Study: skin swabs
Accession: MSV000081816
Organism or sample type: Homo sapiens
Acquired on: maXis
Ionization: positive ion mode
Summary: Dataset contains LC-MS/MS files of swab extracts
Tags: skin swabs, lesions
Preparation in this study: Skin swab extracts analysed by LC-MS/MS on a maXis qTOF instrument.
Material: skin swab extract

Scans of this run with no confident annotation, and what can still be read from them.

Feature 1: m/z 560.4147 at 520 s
115.0764 13 C6H11O2+
115.1125 21 C7H15O+
117.0917 100 C6H13O2+
173.1557 45
175.1339 50 C9H19O3+
231.1660 12
233.1730 43 C12H25O4+
291.7189 12
467.3808 15
557.4312 12
Tentative composition C30H58NO8+. Estimated probability 0.54.

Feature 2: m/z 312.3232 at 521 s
85.1009 100 C6H13+
197.2283 19 C14H29+
198.2309 12
203.9763 30
237.2264 15
240.9932 20
270.2759 26 C17H36NO+ (C3H6 lost)
310.3179 32
312.3221 44
Tentative composition C20H42NO+. This scan alone may not settle the call. Estimated probability 0.89.

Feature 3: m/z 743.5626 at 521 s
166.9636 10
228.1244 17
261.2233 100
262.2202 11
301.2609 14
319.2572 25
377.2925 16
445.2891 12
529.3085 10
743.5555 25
Unknown.

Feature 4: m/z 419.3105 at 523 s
85.1025 56 C6H13+
127.1478 100 C9H19+
149.0214 36 C8H5O3+
190.9042 13
206.1357 13
243.1609 13 C13H23O4+
275.1682 25
293.1765 19 C17H25O4+
376.3237 11
416.2208 12
[M+H]+ of C26H42O4; a weak lead is Diisononyl phthalate, CC(C)CCCCCCOC(=O)c1ccccc1C(=O)OCCCCCCC(C)C or something close to it. Likely class: Benzene and substituted derivatives. This scan alone may not settle the call. Estimated probability 0.56.
Candidates for C26H42O4 [M+H]+, with the chance of each: Diisononyl phthalate, CC(C)CCCCCCOC(=O)c1ccccc1C(=O)OCCCCCCC(C)C (0.35); Bis(3,5,5-trimethylhexyl) phthalate, CC(CCOC(=O)c1ccccc1C(=O)OCCC(C)CC(C)(C)C)CC(C)(C)C (0.05); Di(2,6-dimethyl-4-heptyl) phthalate, CC(C)CC(CC(C)C)OC(=O)c1ccccc1C(=O)OC(CC(C)C)CC(C)C (0.03); bis(4,6-dimethylheptyl) benzene-1,2-dicarboxylate, CC(C)CC(C)CCCOC(=O)c1ccccc1C(=O)OCCCC(C)CC(C)C (0.03); something else (0.54)

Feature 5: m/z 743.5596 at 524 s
85.0994 16 C6H13+
117.0893 23 C6H13O2+
177.1256 20 C12H17O+
261.2206 89 C18H29O+
319.2628 100 C21H35O2+
320.2611 19
377.3013 36 C24H41O3+
493.3851 17
582.3965 26
743.5619 16 C42H80O8P+ precursor
Tentative composition C42H80O8P+. Another ion of the same compound would help confirm this. Estimated probability 0.52.

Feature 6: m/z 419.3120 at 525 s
85.1013 21 C6H13+
113.1341 14 C8H17+
127.1480 100 C9H19+
128.1496 16
149.0221 47 C8H5O3+
167.0351 23 C8H7O4+
275.1622 23 C17H23O3+
281.0619 12
293.1733 15 C17H25O4+
351.1013 11
Likely Diisononyl phthalate, CC(C)CCCCCCOC(=O)c1ccccc1C(=O)OCCCCCCC(C)C or a close isomer (C26H42O4, [M+H]+). Likely class: Benzene and substituted derivatives. Estimated probability 0.74.
Candidates for C26H42O4 [M+H]+, with the chance of each: Diisononyl phthalate, CC(C)CCCCCCOC(=O)c1ccccc1C(=O)OCCCCCCC(C)C (0.38); Bis(3,5,5-trimethylhexyl) phthalate, CC(CCOC(=O)c1ccccc1C(=O)OCCC(C)CC(C)(C)C)CC(C)(C)C (0.14); bis(3,3-dimethylheptan-2-yl) benzene-1,2-dicarboxylate, CCCCC(C)(C)C(C)OC(=O)c1ccccc1C(=O)OC(C)C(C)(C)CCCC (0.07); bis(4,5,5-trimethylhexyl) benzene-1,2-dicarboxylate, CC(CCCOC(=O)c1ccccc1C(=O)OCCCC(C)C(C)(C)C)C(C)(C)C (0.04); bis(4,6-dimethylheptyl) benzene-1,2-dicarboxylate, CC(C)CC(C)CCCOC(=O)c1ccccc1C(=O)OCCCC(C)CC(C)C (0.03); something else (0.34)

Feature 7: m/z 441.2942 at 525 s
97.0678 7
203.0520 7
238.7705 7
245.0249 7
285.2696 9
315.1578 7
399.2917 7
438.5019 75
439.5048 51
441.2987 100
Tentative composition C26H42NaO4+. Much of the strong signal is not assigned to this ion.

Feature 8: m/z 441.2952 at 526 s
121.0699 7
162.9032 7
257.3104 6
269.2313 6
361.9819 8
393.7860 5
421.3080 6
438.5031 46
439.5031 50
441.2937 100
Tentative composition C26H42NaO4+. Another ion of the same compound would help confirm this.

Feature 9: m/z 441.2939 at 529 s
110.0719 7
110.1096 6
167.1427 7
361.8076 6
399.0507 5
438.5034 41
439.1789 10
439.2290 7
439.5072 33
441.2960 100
Composition C26H42NaO4+; not identified further. Another ion of the same compound would help confirm this.

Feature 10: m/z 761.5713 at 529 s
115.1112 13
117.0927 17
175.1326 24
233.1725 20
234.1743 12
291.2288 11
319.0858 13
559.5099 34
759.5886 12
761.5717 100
Fragments with one fitting formula: 117.0927 C6H13O2+.

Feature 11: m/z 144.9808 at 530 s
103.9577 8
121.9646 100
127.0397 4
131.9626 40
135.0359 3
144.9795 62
Likely inorganic or metal-containing ion. Estimated probability 0.80.

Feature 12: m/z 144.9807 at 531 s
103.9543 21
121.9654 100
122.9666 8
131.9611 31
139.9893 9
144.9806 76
Likely inorganic or metal-containing ion. Estimated probability 0.80.

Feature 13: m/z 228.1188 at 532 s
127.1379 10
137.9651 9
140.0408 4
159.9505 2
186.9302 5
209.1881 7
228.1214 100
Tentative composition C9H19NNaO4+. Another ion of the same compound would help confirm this.

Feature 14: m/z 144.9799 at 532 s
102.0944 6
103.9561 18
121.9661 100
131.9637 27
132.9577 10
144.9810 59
Likely inorganic or metal-containing ion. Estimated probability 0.80.

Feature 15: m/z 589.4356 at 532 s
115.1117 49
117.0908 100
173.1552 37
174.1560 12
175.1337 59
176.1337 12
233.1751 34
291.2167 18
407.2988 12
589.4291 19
Fragments with one fitting formula: 173.1552 C10H21O2+.
